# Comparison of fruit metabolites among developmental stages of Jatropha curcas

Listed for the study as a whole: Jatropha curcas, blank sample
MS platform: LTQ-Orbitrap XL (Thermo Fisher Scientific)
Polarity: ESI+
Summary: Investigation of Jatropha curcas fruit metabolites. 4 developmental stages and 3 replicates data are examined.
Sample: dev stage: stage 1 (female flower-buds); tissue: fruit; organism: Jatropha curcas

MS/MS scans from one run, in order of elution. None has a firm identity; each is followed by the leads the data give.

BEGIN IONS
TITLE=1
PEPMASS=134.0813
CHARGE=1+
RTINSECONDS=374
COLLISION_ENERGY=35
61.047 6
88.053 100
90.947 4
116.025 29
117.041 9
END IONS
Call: Best ion formula, uncertain: C5H12NO3+. Confidence 0.66.

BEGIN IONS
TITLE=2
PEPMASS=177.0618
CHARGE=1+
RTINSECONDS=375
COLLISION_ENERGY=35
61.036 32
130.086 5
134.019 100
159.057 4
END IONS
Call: [M+H]+ of C4H8N4O4; best candidate, uncertain: Allantoic acid, NC(=O)NC(NC(N)=O)C(=O)O. Confidence 0.56.
Possible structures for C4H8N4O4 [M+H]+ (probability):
Allantoic acid, NC(=O)NC(NC(N)=O)C(=O)O, p=0.56
none of these, p=0.44

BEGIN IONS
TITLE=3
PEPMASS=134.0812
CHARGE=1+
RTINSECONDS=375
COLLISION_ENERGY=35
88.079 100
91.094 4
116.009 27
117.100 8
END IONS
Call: Best ion formula, uncertain: C5H12NO3+.

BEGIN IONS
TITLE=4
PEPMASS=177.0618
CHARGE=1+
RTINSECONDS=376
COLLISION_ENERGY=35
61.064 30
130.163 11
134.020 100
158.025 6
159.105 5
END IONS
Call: Best ion formula, uncertain: C4H9N4O4+. Confidence 0.66.

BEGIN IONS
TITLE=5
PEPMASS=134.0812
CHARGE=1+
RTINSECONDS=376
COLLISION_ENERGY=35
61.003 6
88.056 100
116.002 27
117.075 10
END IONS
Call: Best ion formula, uncertain: C5H12NO3+. Much of the strong signal is not assigned to this ion.

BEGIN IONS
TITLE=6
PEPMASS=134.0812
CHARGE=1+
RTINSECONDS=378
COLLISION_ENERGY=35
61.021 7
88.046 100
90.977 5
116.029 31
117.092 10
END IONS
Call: Best ion formula, uncertain: C5H12NO3+. This scan alone may not settle the call. Much of the strong signal is not assigned to this ion.

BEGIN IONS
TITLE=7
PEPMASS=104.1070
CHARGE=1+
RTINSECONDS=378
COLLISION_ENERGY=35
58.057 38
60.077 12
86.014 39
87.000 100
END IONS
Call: Best ion formula, uncertain: C5H14NO+. This scan alone may not settle the call. Much of the strong signal is not assigned to this ion.

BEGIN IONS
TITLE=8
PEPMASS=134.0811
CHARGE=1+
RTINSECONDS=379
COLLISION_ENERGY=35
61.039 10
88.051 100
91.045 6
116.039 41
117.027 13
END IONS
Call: Best ion formula, uncertain: C5H12NO3+. Confidence 0.89.

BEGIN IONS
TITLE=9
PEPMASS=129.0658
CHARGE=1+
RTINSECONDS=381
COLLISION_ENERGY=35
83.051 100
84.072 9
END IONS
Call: Best ion formula, uncertain: C5H9N2O2+. Much of the strong signal is not assigned to this ion.

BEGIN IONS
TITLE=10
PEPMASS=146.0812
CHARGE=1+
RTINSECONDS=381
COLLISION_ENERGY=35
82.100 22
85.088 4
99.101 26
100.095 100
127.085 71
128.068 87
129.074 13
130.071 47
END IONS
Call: Best ion formula, uncertain: C6H12NO3+. Much of the strong signal is not assigned to this ion.

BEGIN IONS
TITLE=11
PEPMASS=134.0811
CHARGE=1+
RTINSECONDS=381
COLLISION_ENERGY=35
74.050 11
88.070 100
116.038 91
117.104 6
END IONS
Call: Best ion formula, uncertain: C5H12NO3+. Much of the strong signal is not assigned to this ion.

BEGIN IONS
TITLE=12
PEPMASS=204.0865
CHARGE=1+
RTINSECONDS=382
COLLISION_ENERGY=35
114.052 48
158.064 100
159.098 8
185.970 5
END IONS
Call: Best ion formula, uncertain: C8H14NO5+. The call may need more than this one scan. Much of the strong signal is not assigned to this ion.

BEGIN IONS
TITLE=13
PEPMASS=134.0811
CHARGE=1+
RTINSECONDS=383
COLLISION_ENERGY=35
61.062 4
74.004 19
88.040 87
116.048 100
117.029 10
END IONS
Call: Best ion formula, uncertain: C5H12NO3+. Confidence 0.78.
Peaks:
88.040: C3H6NO2+

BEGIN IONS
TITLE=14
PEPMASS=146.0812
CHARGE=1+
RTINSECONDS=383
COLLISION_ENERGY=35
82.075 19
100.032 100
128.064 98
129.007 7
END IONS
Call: Best ion formula, uncertain: C6H12NO3+. Much of the strong signal is not assigned to this ion.

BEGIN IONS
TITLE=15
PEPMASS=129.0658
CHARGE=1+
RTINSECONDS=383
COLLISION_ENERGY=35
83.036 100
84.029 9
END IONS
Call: Best ion formula, uncertain: C5H9N2O2+. Confidence 0.86.

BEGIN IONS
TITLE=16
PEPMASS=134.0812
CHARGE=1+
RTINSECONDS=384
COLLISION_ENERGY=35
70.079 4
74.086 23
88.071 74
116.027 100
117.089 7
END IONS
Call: Best ion formula, uncertain: C5H12NO3+. Much of the strong signal is not assigned to this ion.

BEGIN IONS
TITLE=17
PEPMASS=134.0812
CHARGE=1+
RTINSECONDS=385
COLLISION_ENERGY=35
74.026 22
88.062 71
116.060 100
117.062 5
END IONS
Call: Best ion formula, uncertain: C5H12NO3+. Much of the strong signal is not assigned to this ion.

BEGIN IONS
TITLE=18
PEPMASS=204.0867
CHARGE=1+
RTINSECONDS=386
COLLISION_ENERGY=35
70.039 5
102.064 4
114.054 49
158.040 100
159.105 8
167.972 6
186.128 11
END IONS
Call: Best ion formula, uncertain: C8H14NO5+. Another ion of the same compound would help confirm this. Much of the strong signal is not assigned to this ion.

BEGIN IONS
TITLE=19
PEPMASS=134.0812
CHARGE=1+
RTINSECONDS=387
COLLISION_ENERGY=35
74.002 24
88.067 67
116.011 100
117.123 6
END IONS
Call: Best ion formula, uncertain: C5H12NO3+. Much of the strong signal is not assigned to this ion.

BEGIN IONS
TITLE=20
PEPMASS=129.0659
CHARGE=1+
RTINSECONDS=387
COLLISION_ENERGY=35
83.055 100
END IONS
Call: Best ion formula, uncertain: C5H9N2O2+. This scan alone may not settle the call. Much of the strong signal is not assigned to this ion.

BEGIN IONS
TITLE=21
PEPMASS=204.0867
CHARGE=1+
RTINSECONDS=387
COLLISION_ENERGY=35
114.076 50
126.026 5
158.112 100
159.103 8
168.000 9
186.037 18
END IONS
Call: Best ion formula, uncertain: C8H14NO5+. Another ion of the same compound would help confirm this. Much of the strong signal is not assigned to this ion.

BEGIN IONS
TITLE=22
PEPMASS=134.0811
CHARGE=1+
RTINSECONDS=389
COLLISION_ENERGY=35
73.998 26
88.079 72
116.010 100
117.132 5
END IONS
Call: Best ion formula, uncertain: C5H12NO3+. Much of the strong signal is not assigned to this ion.

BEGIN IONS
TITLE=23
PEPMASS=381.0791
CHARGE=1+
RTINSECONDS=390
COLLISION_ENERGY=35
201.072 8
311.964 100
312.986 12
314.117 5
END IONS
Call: Likely inorganic or metal-containing ion. Confidence 0.65.

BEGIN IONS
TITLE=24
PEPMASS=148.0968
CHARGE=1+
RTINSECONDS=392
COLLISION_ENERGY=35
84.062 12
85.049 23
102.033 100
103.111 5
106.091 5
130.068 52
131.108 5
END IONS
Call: Best ion formula, uncertain: C6H14NO3+. Much of the strong signal is not assigned to this ion.

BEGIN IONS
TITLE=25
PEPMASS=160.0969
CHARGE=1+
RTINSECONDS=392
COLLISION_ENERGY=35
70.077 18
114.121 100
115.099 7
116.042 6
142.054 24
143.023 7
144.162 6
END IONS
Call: Composition C7H14NO3+; not identified further. This scan alone may not settle the call. Much of the strong signal is not assigned to this ion.

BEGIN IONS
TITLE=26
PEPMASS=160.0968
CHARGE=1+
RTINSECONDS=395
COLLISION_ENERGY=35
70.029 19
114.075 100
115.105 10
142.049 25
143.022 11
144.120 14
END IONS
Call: Best ion formula, uncertain: C7H14NO3+. This scan alone may not settle the call. Much of the strong signal is not assigned to this ion.

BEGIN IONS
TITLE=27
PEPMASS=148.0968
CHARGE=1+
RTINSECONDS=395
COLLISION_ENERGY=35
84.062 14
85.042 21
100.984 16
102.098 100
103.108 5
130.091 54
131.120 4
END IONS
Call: Best ion formula, uncertain: C6H14NO3+. Much of the strong signal is not assigned to this ion.

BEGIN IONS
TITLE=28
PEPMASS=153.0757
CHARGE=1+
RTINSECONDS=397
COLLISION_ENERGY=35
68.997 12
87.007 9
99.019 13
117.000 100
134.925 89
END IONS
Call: Best ion formula, uncertain: C5H13O5+. Much of the strong signal is not assigned to this ion.

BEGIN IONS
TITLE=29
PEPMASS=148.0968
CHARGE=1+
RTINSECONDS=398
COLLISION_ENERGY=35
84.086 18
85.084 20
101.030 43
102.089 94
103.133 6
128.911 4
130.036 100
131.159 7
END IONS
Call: Composition C6H14NO3+; not identified further. Much of the strong signal is not assigned to this ion.

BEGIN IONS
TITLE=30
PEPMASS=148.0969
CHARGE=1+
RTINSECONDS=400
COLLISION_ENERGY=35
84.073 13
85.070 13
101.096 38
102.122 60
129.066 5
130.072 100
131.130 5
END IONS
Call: Best ion formula, uncertain: C6H14NO3+. Much of the strong signal is not assigned to this ion.

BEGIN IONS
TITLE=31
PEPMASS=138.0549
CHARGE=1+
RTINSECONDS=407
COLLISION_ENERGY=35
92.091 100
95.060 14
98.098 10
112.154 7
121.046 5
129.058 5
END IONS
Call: Best ion formula, uncertain: C7H8NO2+. Much of the strong signal is not assigned to this ion.

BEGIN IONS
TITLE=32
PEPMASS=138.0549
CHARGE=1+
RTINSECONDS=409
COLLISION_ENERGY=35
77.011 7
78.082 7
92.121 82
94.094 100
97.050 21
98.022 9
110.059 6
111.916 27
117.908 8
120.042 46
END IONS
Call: Best ion formula, uncertain: C7H8NO2+. The call may need more than this one scan. Much of the strong signal is not assigned to this ion.

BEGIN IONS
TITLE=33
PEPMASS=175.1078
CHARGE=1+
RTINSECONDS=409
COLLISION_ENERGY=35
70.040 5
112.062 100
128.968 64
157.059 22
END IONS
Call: Best ion formula, uncertain: C7H15N2O3+. This scan alone may not settle the call. Confidence 0.76.
Possible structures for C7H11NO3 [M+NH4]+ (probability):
ethyl (3R)-4-cyano-3-hydroxybutanoate, CCOC(=O)CC(O)CC#N, p=0.11
none of these, p=0.89

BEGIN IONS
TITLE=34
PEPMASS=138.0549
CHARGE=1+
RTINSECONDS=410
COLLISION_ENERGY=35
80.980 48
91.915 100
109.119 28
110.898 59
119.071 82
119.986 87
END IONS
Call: Best ion formula, uncertain: C7H8NO2+. Much of the strong signal is not assigned to this ion.
